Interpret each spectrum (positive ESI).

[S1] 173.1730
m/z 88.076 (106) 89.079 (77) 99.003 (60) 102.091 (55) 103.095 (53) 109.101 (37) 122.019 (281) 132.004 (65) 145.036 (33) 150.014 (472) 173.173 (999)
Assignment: The ion is C10H22NO+. What was isolated is the M+1 isotope of that ion. It comes off at 9.1 min.

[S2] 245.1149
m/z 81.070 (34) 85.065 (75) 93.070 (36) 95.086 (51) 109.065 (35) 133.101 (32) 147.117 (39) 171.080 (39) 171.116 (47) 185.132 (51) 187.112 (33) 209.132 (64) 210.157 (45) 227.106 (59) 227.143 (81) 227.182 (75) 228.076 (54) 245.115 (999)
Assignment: C13H18NaO3+; most likely C13H18O3 as [M+Na]+. No structure assigned. Another ion of the same compound would help confirm this. It comes off at 9.0 min.
Peaks:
- 81.070 C6H9+
- 85.065 C5H9O+
- 93.070 C7H9+
- 95.086 C7H11+
- 109.065 C7H9O+
- 133.101 C10H13+
- 147.117 C11H15+
- 171.080 C12H11O+
- 171.116 C13H15+
- 187.112 C13H15O+
- 245.115 C13H18NaO3+ (precursor)

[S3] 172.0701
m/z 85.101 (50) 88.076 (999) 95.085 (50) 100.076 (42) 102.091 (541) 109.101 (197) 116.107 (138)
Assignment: Small ions: 88.076 C4H10NO+. It comes off at 9.1 min.

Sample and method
MS platform: Q Exactive
Study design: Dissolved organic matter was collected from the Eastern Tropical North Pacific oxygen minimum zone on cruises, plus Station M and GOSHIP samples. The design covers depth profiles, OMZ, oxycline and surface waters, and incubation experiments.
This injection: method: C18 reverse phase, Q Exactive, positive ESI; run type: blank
Dataset: Lab ETNP 2017 and 2018
